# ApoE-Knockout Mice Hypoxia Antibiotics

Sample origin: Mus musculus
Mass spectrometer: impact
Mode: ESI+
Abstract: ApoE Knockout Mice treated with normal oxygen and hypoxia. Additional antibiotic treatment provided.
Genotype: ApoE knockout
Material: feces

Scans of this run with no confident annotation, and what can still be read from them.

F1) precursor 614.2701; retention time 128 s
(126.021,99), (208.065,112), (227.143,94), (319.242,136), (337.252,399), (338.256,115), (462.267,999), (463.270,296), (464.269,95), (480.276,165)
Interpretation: Best ion formula, uncertain: C26H48NO11S2+. This ion alone may not settle the call.
Fragment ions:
  126.021 C2H8NO3S+
  208.065 C7H14NO4S+
  227.143 C16H19O+
  319.242 C24H31+
  337.252 C24H33O+

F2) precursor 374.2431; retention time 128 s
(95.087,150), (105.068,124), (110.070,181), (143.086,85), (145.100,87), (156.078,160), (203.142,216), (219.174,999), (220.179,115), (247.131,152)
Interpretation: Likely formula C21H31N3O3 ([M+H]+, ion C21H32N3O3+). Likely class: Carboxylic acids and derivatives. This scan alone may not settle the call.
Fragment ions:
  95.087 C7H11+
  143.086 C11H11+
  145.100 C11H13+
  156.078 C6H10N3O2+
  219.174 C15H23O+ (loss of C6H9N3O2)
Candidates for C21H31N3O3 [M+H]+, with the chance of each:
  CC(C)(C)c1cc(CNC(Cc2cnc[nH]2)C(=O)O)cc(C(C)(C)C)c1O (in silico) (0.18)
  not listed (0.82)

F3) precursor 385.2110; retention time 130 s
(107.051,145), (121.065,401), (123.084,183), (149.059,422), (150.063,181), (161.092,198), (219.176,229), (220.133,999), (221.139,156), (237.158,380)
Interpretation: Best ion formula, uncertain: C22H29N2O4+. This scan alone may not settle the call.
Fragment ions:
  107.051 C7H7O+
  121.065 C8H9O+
  149.059 C9H9O2+
  161.092 C6H13N2O3+
  219.176 C15H23O+ (loss of C7H6N2O3)
  220.133 C13H18NO2+ (loss of C9H11NO2)
  237.158 C13H21N2O2+ (loss of C9H8O2)

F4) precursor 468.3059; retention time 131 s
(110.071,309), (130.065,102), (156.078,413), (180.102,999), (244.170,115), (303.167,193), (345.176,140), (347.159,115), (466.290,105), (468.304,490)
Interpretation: Best ion formula, uncertain: C24H42N3O6+. This scan alone may not settle the call.
Fragment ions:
  110.071 C5H8N3+
  130.065 C9H8N+
  180.102 C10H14NO2+
  244.170 C16H22NO+
  468.304 C24H42N3O6+ precursor
Candidates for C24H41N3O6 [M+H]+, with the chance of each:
  CCCCCCCCC1OOC(CCCCCCCC(=O)NC(Cc2cnc[nH]2)C(=O)O)O1 (in silico) (0.14)
  not listed (0.86)

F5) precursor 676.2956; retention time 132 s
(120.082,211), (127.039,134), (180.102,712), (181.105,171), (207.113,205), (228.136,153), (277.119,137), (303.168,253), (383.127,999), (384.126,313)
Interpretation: Best ion formula, uncertain: C35H42N5O9+. This scan alone may not settle the call.
Fragment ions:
  120.082 C8H10N+
  127.039 C6H7O3+
  180.102 C10H14NO2+
  207.113 C11H15N2O2+
  277.119 C14H17N2O4+
  303.168 C12H23N4O5+

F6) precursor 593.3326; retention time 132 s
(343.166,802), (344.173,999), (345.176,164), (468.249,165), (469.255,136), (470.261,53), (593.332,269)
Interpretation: Likely formula C33H44N4O6 ([M+H]+, ion C33H45N4O6+). Likely class: Tetrapyrroles and derivatives.
Fragment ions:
  343.166 C19H23N2O4+
  468.249 C26H34N3O5+ (loss of C7H11NO)
  469.255 C28H37O6+ (loss of C5H8N4)
  593.332 C33H45N4O6+ precursor
Candidates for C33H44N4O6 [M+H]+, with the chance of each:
  CCC1=C(C)C(Cc2[nH]c(C=C3N=C(CC4NC(=O)C(C)C4CC)C(C)=C3CCC(=O)O)c(CCC(=O)O)c2C)NC1=O (in silico) (0.16)
  not listed (0.84)

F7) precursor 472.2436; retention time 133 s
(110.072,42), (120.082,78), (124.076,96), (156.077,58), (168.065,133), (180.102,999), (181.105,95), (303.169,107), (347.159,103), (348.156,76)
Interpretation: Best ion formula, uncertain: C25H34N3O6+.
Fragment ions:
  110.072 C5H8N3+
  120.082 C8H10N+
  124.076 C7H10NO+
  156.077 C6H10N3O2+
  168.065 C8H10NO3+
  180.102 C10H14NO2+
  303.169 C17H23N2O3+ (loss of C8H11NO3)
  347.159 C18H23N2O5+ (loss of C7H11NO)
  348.156 C17H22N3O5+ (loss of C8H12O)

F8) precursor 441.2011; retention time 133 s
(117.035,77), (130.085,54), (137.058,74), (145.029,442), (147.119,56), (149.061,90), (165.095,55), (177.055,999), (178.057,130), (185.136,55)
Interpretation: Likely Diferuloyl putrescine, COc1cc(C=CC(=O)NCCCCNC(=O)C=Cc2ccc(O)c(OC)c2)ccc1O (C24H28N2O6, [M+H]+). Likely class: Cinnamic acids and derivatives.
Fragment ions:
  130.085 C6H12NO2+
  145.029 C9H5O2+
  149.061 C9H9O2+ (piece *C=Cc1ccc(O)c(OC)c1)
  177.055 C10H9O3+ feruloyl acylium
Candidates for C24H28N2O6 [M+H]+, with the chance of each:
  Diferuloyl putrescine, COc1cc(C=CC(=O)NCCCCNC(=O)C=Cc2ccc(O)c(OC)c2)ccc1O (0.78)
  not listed (0.22)

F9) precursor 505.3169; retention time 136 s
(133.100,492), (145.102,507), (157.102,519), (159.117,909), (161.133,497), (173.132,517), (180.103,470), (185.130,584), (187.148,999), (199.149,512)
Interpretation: Fragments with one fitting formula: 161.133 C12H17+, 157.102 C12H13+, 145.102 C11H13+.

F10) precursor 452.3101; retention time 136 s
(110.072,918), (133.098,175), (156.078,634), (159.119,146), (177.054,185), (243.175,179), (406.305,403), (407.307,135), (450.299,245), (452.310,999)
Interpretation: Likely formula C24H41N3O5 ([M+H]+, ion C24H42N3O5+). This scan alone may not settle the call.
Fragment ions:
  110.072 C5H8N3+
  133.098 C5H13N2O2+
  243.175 C17H23O+
  406.305 C23H40N3O3+ (loss of CH2O2)
  452.310 C24H42N3O5+ precursor

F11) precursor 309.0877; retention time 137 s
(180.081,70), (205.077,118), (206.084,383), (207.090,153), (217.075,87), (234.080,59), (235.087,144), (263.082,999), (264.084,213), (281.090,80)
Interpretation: Likely Flazin, O=C(O)c1cc2c([nH]c3ccccc32)c(-c2ccc(CO)o2)n1 (C17H12N2O4, [M+H]+). Likely class: Harmala alkaloids.
Fragment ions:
  180.081 C13H10N+ (loss of C4H3NO4)
  205.077 C14H9N2+ (loss of C3H4O4)
  217.075 C15H9N2+ (loss of C2H4O4)
  235.087 C15H11N2O+ (loss of C2H2O3)
  263.082 C16H11N2O2+ (loss of CH2O2)
Candidates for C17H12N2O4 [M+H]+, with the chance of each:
  Flazin, O=C(O)c1cc2c([nH]c3ccccc32)c(-c2ccc(CO)o2)n1 (0.80)
  not listed (0.20)

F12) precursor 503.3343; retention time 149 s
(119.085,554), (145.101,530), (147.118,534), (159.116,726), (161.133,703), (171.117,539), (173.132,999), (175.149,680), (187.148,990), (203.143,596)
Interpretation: Likely formula C30H46O6 ([M+H]+, ion C30H47O6+).
Fragment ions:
  119.085 C9H11+
  145.101 C11H13+
  147.118 C11H15+
  161.133 C12H17+
  171.117 C13H15+
  173.132 C13H17+
  175.149 C13H19+
  187.148 C14H19+
  203.143 C14H19O+

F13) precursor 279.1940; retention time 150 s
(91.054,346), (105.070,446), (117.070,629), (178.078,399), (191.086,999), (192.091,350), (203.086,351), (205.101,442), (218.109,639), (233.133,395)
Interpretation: Fragments with one fitting formula: 117.070 C9H9+, 91.054 C7H7+.

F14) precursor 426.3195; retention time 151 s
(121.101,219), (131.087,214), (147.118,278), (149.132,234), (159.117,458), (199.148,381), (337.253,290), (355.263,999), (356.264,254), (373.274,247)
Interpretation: Tentatively Muricholic acid, CC(CCC(=O)O)C1CCC2C3C(O)C(O)C4CC(O)CCC4(C)C3CCC12C (C24H40O5, [M+NH4]+). Likely class: Steroids and steroid derivatives.
Fragment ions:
  121.101 C9H13+
  131.087 C10H11+
  147.118 C11H15+
  149.132 C11H17+
  159.117 C12H15+
  199.148 C15H19+
  337.253 C24H33O+ (loss of H11NO4)
  355.263 C24H35O2+ (loss of H9NO3)
  373.274 C24H37O3+ (loss of 2 H2O + NH3)
Candidates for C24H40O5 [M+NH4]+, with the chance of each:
  Muricholic acid, CC(CCC(=O)O)C1CCC2C3C(O)C(O)C4CC(O)CCC4(C)C3CCC12C (0.70)
  CC(CCC(=O)O)C1CCC2C3C(O)CC4CC(O)CCC4(C)C3C(O)CC12C (0.05)
  not listed (0.25)

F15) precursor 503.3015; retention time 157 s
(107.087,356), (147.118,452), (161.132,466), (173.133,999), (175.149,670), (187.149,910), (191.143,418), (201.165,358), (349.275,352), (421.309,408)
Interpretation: Composition C29H43O7+; not identified further. This scan alone may not settle the call.
Fragment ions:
  107.087 C8H11+
  147.118 C11H15+
  161.132 C12H17+
  173.133 C13H17+
  175.149 C13H19+
  187.149 C14H19+
  191.143 C13H19O+
  201.165 C15H21+
  349.275 C22H37O3+ (loss of C7H6O4)
